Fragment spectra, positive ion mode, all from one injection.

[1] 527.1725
527.1736:100[C22H32NaO13+ precursor] 283.1512:40[C13H24NaO5+] 267.1204:27[C12H20NaO5+] 140.0683:23 220.0708:21[C10H13NaO4+•] 185.0810:18[C9H13O4+] 329.0837:16[C12H18NaO9+] 317.1373:11 221.0776:10[C10H14NaO4+] 185.0424:9[C6H10NaO5+] 465.1715:9[C21H30NaO10+ loss of CH2O3] 137.0596:9[C8H9O2+] 269.1358:8[C12H22NaO5+] 284.1543:7 467.1515:7[C20H28NaO11+ loss of C2H4O2] 281.1349:7[C13H22NaO5+] 383.1321:7 268.1245:6 265.1419:6[C13H22NaO4+] 293.1180:6[C19H17O3+] 151.0755:5[C9H11O2+] 153.0547:5[C8H9O3+]
-> Best ion formula, uncertain: C22H32NaO13+. Confidence 0.67. RT 109 s.

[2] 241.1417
241.1414:100[C11H22NaO4+ precursor] 99.0441:18[C5H7O2+] 126.0550:17 223.1331:12 111.0805:12[C7H11O+] 95.0492:11[C6H7O+] 123.0804:9 205.1224:8 97.0648:7[C6H9O+] 109.0648:7[C7H9O+] 165.0912:7 163.1118:7[C11H15O+ loss of H7NaO3] 137.0961:6[C9H13O+] 135.0805:6[C9H11O+] 125.0598:6[C7H9O2+] 107.0856:6[C8H11+] 177.0911:6 95.0856:6[C7H11+] 181.0861:5 205.0862:5 71.0495:5[C4H7O+] 81.0701:5[C6H9+]
-> Best ion formula, uncertain: C11H22NaO4+. Another ion of the same compound would help confirm this. Confidence 0.59. RT 109 s.

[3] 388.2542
89.0598:100[C4H9O2+ (piece *CCOCCO)] 133.0859:61[C6H13O3+ (piece *CCOCCOCCO)] 371.2278:19[C16H35O9+ loss of NH3] 177.1121:18[C8H17O4+ (piece *CCOCCOCCOCCO)] 134.0892:4 90.0631:4 95.0856:4[C7H11+] 207.1380:4[C13H19O2+] 372.2312:4 87.0441:4 149.0961:3 283.1743:2 221.1383:2
-> [M+NH4]+ of C16H34O9, probably Octaethylene glycol, OCCOCCOCCOCCOCCOCCOCCOCCO. Confidence 0.89. RT 109 s.
Possible structures for C16H34O9 [M+NH4]+ (probability): Octaethylene glycol, OCCOCCOCCOCCOCCOCCOCCOCCO (89%); not listed (11%)

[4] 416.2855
89.0598:100[C4H9O2+] 133.0859:79[C6H13O3+] 371.2277:43[C16H35O9+ loss of C2H7N] 177.1122:29[C8H17O4+] 372.2311:9 416.2856:8[C18H42NO9+ precursor] 134.0892:6 283.1752:5[C12H27O7+] 87.0442:4[C4H7O2+] 90.0631:4 327.2007:4 221.1381:4 131.0703:3 178.1153:3 103.0390:3 239.1486:2
-> Likely formula C18H38O9 ([M+NH4]+, ion C18H42NO9+). Likely class: Organooxygen compounds. Confidence 0.84. RT 109 s.
Possible structures for C18H38O9 [M+NH4]+ (probability): 3,6,9,12,15,18,21,24-octaoxahexacosan-1-ol, CCOCCOCCOCCOCCOCCOCCOCCOCCO (41%); not listed (59%)

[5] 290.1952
202.1074:100[C9H16NO4+ loss of C5H12O] 243.0655:98 123.1168:84[C9H15+] 102.0914:79[C5H12NO+] 139.0390:76[C7H7O3+] 183.1018:64 81.0701:53[C6H9+] 215.0705:53 149.0235:51 193.1385:51 237.1121:50 143.0942:49 123.0442:45[C7H7O2+] 209.1537:44[C13H21O2+ loss of CH7NO3] 99.0441:40[C5H7O2+] 271.0599:37 145.0494:37[C6H9O4+] 255.1227:36 290.1966:36[C14H28NO5+ precursor] 195.1019:35[C11H15O3+ loss of C3H13NO2] 209.1183:30[C12H17O3+ loss of C2H11NO2] 123.0802:25
-> Best ion formula, uncertain: C14H28NO5+. A better scan would help confirm this. Confidence 0.66. RT 110 s.

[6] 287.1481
167.0703:100[C9H11O3+] 163.0754:53 195.1015:40[C11H15O3+ loss of C3H8O3] 213.1122:37[C11H17O4+ loss of C3H6O2] 107.0491:31[C7H7O+] 135.0804:16[C9H11O+] 168.0737:10 211.0966:7[C11H15O4+ loss of C3H8O2] 164.0788:6 193.0860:5[C11H13O3+ loss of C3H10O3] 196.1049:5 214.1156:5 207.1381:5[C13H19O2+ loss of CH4O4] 149.0961:3 108.0524:3 253.1071:2 99.0439:2 181.0858:2 180.0779:2 101.0597:2 95.0492:2 125.0597:2
-> Likely formula C14H22O6 ([M+H]+, ion C14H23O6+). Confidence 0.87. RT 110 s.
Possible structures for C14H22O6 [M+H]+ (probability): COc1cc(CCCO)cc(OC)c1OC(CO)CO (14%); not listed (86%)

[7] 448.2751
87.0442:100[C4H7O2+] 213.1122:23[C11H17O4+] 89.0598:23[C4H9O2+] 167.0703:21[C9H11O3+] 131.0703:15[C6H11O3+] 113.0597:14[C6H9O2+] 163.0754:12[C10H11O2+] 195.1016:12[C11H15O3+] 133.0859:12[C6H13O3+] 287.1487:6 95.0491:5[C6H7O+] 219.1227:5[C10H19O5+] 73.0287:4[C3H5O2+] 88.0476:4 175.0969:4[C8H15O4+] 107.0491:4 177.1122:3 395.2273:3 73.0651:3 157.0860:3 201.1117:2 59.0496:2
-> Best ion formula, uncertain: C18H42NO11+. Confidence 0.62. RT 110 s.

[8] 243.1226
123.0804:100 95.0492:51[C6H7O+] 207.1380:40 149.0962:38[C10H13O+ loss of C2H6O4] 151.0754:28[C9H11O2+ loss of C3H8O3] 95.0855:26[C7H11+] 99.0441:26[C5H7O2+] 153.0910:26[C9H13O2+ loss of C3H6O3] 81.0701:20[C6H9+] 125.0961:20 141.0910:19[C8H13O2+] 109.0648:18[C7H9O+] 243.1227:17[C12H19O5+ precursor] 107.0855:17[C8H11+] 105.0699:16[C8H9+] 187.0964:14[C9H15O4+ loss of C3H4O] 167.1067:14[C10H15O2+ loss of C2H4O3] 101.0598:13[C5H9O2+] 143.1067:12[C8H15O2+] 109.1012:11[C8H13+] 79.0544:11[C6H7+] 155.0703:11[C8H11O3+ loss of C4H8O2]
-> Likely formula C12H18O5 ([M+H]+, ion C12H19O5+). Confidence 0.87. RT 111 s.

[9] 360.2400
360.2386:100[C18H34NO6+ precursor] 102.0914:89[C5H12NO+] 146.1176:63[C7H16NO2+] 181.0495:60[C9H9O4+] 163.0754:38[C10H11O2+] 159.0654:30[C7H11O4+] 123.1169:29[C9H15+] 99.0442:15[C5H7O2+] 62.0605:14[C2H8NO+] 123.0442:13[C7H7O2+] 209.0444:11 137.0601:11[C8H9O2+] 81.0701:10[C6H9+] 105.0335:10[C7H5O+] 95.0492:9[C6H7O+] 189.0917:8[C12H13O2+] 151.0757:8[C9H11O2+] 106.0862:7[C4H12NO2+] 111.0805:7[C7H11O+] 181.0845:7 193.0496:6[C10H9O4+] 179.1064:6[C11H15O2+]
-> Best ion formula, uncertain: C18H34NO6+. A better scan would help confirm this. Confidence 0.50. RT 111 s.

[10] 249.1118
249.1119:100[C14H17O4+ precursor] 209.0787:30 159.0806:22[C11H11O+ loss of C3H6O3] 187.0753:17[C12H11O2+ loss of C2H6O2] 131.0856:11[C10H11+] 189.0910:11[C12H13O2+ loss of C2H4O2] 161.0962:9[C11H13O+ loss of C3H4O3] 204.0785:9[C12H12O3+•] 231.1017:7[C14H15O3+ loss of H2O] 129.0699:6[C10H9+] 195.1019:5[C11H15O3+ loss of C3H2O] 171.0802:5[C12H11O+ loss of C2H6O3] 213.1121:5 157.0647:4[C11H9O+ loss of C3H8O3] 221.1172:4[C13H17O3+ loss of CO] 109.0648:4[C7H9O+] 149.0965:4[C10H13O+] 205.0823:4 143.0856:4[C11H11+] 167.1066:4[C10H15O2+ loss of C4H2O2] 81.0701:3[C6H9+] 197.1173:3
-> Likely formula C14H16O4 ([M+H]+, ion C14H17O4+). Confidence 0.71. RT 111 s.

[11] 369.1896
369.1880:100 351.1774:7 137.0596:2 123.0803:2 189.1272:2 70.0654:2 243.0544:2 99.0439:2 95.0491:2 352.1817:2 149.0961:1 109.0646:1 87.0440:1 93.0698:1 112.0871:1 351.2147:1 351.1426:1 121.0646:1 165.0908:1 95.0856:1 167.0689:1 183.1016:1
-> Losses from the precursor: C6H12O6 to 189.1272. Low-mass fragments fit 149.0961 C10H13O+, 95.0856 C7H11+, 95.0491 C6H7O+, 93.0698 C7H9+, 87.0440 C4H7O2+, 70.0654 C4H8N+. Often a marker: 70.0654 (proline immonium); isomers are possible. Tentative formulas, best first: C13H30N4O6P+ (score 0.29, explains 81%); C18H26N4NaO3+ (score 0.09, explains 81%). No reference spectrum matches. RT 112 s.

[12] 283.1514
283.1510:100[C13H24NaO5+ precursor] 265.1409:24[C13H22NaO4+ loss of H2O] 266.1445:4 99.0441:2[C5H7O2+] 247.1326:2 259.0262:1 241.0157:1 243.0534:1 95.0492:1 123.0805:1 205.1222:1 261.0647:1 109.0649:1 143.0704:1 89.0597:1 189.0055:1 183.1020:1 165.0901:1 207.1017:1 93.0698:1 187.1123:1 97.0648:1
-> Likely formula C13H24O5 ([M+Na]+, ion C13H24NaO5+). Confidence 0.79. RT 112 s.

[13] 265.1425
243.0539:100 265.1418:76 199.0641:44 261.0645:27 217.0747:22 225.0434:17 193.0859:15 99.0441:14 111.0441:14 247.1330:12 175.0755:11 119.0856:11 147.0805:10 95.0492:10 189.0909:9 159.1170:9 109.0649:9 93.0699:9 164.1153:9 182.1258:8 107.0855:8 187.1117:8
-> Composition C15H21O4+; not identified further. A better scan would help confirm this. RT 112 s.

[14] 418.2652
87.0442:100[C4H7O2+] 89.0598:22[C4H9O2+] 131.0704:15[C6H11O3+] 231.0606:14 133.0860:12[C6H13O3+] 113.0598:10[C6H9O2+] 175.0966:10[C8H15O4+] 351.2014:5[C16H31O8+ loss of CH9NO2] 73.0288:4[C3H5O2+] 157.0862:4[C8H13O3+] 88.0474:4 95.0493:4 73.0651:4 69.0339:3 219.1230:3 59.0497:2 117.0911:2 177.1124:2
-> Tentatively COC(O)COCCOCCOCCOCCOCCOCCOCCO or a related isomer (C17H36O10, [M+NH4]+). Confidence 0.50. RT 113 s.
Possible structures for C17H36O10 [M+NH4]+ (probability): COC(O)COCCOCCOCCOCCOCCOCCOCCO (17%); not listed (83%)

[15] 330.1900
116.1070:100 151.0755:60[C9H11O2+] 137.0596:36[C8H9O2+] 123.1169:32[C9H15+] 330.1908:30[C16H28NO6+ precursor] 189.0909:26 109.0649:25[C7H9O+] 125.0596:24[C7H9O2+] 287.1281:22 209.1171:21[C12H17O3+] 81.0701:20[C6H9+] 95.0493:20[C6H7O+] 99.0441:19[C5H7O2+] 163.0754:18[C10H11O2+] 149.0598:18[C9H9O2+] 267.1227:17[C14H19O5+ loss of C2H9NO] 123.0805:17 207.1021:17 227.1078:16[C15H15O2+] 255.1019:15 71.0494:13[C4H7O+] 97.0650:13[C6H9O+]
-> Best ion formula, uncertain: C16H28NO6+. Confidence 0.89. RT 113 s.

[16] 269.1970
70.0655:100[C4H8N+] 112.0869:72[C5H10N3+] 269.1969:21[C13H25N4O2+ precursor] 109.0649:6[C7H9O+] 233.1172:5 169.0861:4 187.0965:4 173.0962:4 71.0688:4 141.0910:4 251.1276:4 191.1065:3 113.0902:3 123.0804:3 99.0440:3 125.0598:2
-> Best ion formula, uncertain: C13H25N4O2+. Confidence 0.71. RT 113 s.

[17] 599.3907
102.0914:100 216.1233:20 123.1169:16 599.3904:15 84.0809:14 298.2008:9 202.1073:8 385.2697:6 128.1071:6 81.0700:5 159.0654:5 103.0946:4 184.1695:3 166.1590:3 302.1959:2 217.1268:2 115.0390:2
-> Low-mass fragments fit 128.1071 C7H14NO+, 123.1169 C9H15+, 102.0914 C5H12NO+, 84.0809 C5H10N+, 81.0700 C6H9+. Tentative formulas, best first: C31H55N2O9+ (score 0.32, explains 93%). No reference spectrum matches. RT 114 s.

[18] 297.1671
297.1663:100[C14H26NaO5+ precursor] 85.0649:8[C5H9O+] 216.1232:4 99.0442:3[C5H7O2+] 109.0649:3[C7H9O+] 79.0544:2[C6H7+] 279.1202:2 95.0492:2[C6H7O+] 279.1574:2[C14H24NaO4+ loss of H2O] 123.0803:2 181.0496:2 169.0492:2 107.0855:2[C8H11+] 95.0856:2[C7H11+] 125.0596:2[C7H9O2+] 81.0701:2[C6H9+] 71.0495:2[C4H7O+] 111.0806:1[C7H11O+] 135.0804:1[C9H11O+] 223.0945:1[C10H16NaO4+ loss of C4H10O] 93.0699:1[C7H9+] 97.0649:1[C6H9O+]
-> Best ion formula, uncertain: C14H26NaO5+. Confidence 0.61. RT 114 s.

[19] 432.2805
89.0598:100[C4H9O2+ (piece *CCOCCO)] 133.0860:61[C6H13O3+ (piece *CCOCCOCCO)] 177.1122:16[C8H17O4+ (piece *CCOCCOCCOCCO)] 415.2539:11[C18H39O10+ loss of NH3] 87.0442:5[C4H7O2+] 90.0630:4 134.0894:4 221.1384:3 416.2577:2
-> [M+NH4]+ of C18H38O10, probably Nonaethylene glycol, OCCOCCOCCOCCOCCOCCOCCOCCOCCO. Likely class: Organooxygen compounds. Confidence 0.88. RT 114 s.
Possible structures for C18H38O10 [M+NH4]+ (probability): Nonaethylene glycol, OCCOCCOCCOCCOCCOCCOCCOCCOCCO (88%); not listed (12%)

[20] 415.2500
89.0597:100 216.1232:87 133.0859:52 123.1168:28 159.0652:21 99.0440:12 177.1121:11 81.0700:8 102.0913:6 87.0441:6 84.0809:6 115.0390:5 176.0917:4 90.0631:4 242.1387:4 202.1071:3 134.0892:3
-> Low-mass fragments fit 123.1168 C9H15+, 99.0440 C5H7O2+, 89.0597 C4H9O2+, 87.0441 C4H7O2+, 84.0809 C5H10N+, 81.0700 C6H9+. Often a marker: 89.0597 (polyethylene glycol unit); isomers are possible. No confident formula. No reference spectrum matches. RT 114 s.

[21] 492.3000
87.0442:100[C4H7O2+] 89.0598:30[C4H9O2+] 113.0597:17[C6H9O2+] 133.0859:16[C6H13O3+] 131.0703:12[C6H11O3+] 205.0472:11 175.0965:5[C8H15O4+] 88.0475:5 181.0856:5[C10H13O3+] 73.0287:5[C3H5O2+] 95.0491:5[C6H7O+] 157.0862:5[C8H13O3+] 117.0910:4 73.0651:4 103.0389:4 177.1124:3 69.0339:3 85.0286:3 59.0496:3 266.0766:3 447.3474:2 127.0392:2
-> Tentatively OCCOCCOCCOCCOCCOOCCOCCOCCOCCOCCO or a related isomer (C20H42O12, [M+NH4]+). Likely class: Organooxygen compounds. Confidence 0.52. RT 115 s.
Possible structures for C20H42O12 [M+NH4]+ (probability): OCCOCCOCCOCCOCCOOCCOCCOCCOCCOCCO (20%); not listed (80%)

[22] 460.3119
89.0598:100[C4H9O2+] 133.0859:81[C6H13O3+] 177.1121:26[C8H17O4+] 415.2538:26[C18H39O10+ loss of C2H7N] 460.3110:8[C20H46NO10+ precursor] 87.0441:7[C4H7O2+] 416.2570:5 103.0389:5[C4H7O3+] 134.0891:5 90.0632:4 221.1386:4 131.0702:3 371.2277:2 447.3448:2 178.1153:2
-> Tentatively PEG-10EO, CCOCCOCCOCCOCCOCCOCCOCCOCCOCCO (C20H42O10, [M+NH4]+). Likely class: Organooxygen compounds. Confidence 0.55. RT 115 s.
Possible structures for C20H42O10 [M+NH4]+ (probability): PEG-10EO, CCOCCOCCOCCOCCOCCOCCOCCOCCOCCO (55%); not listed (45%)

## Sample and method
Sample origin: Homo sapiens
Mass spectrometer: Q Exactive
Study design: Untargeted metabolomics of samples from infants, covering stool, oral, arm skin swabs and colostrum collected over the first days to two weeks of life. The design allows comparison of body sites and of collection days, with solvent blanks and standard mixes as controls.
Time: day 3
Method: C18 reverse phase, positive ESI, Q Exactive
Material: arm skin swab
Extract: ethanol-water (9:1)
MassIVE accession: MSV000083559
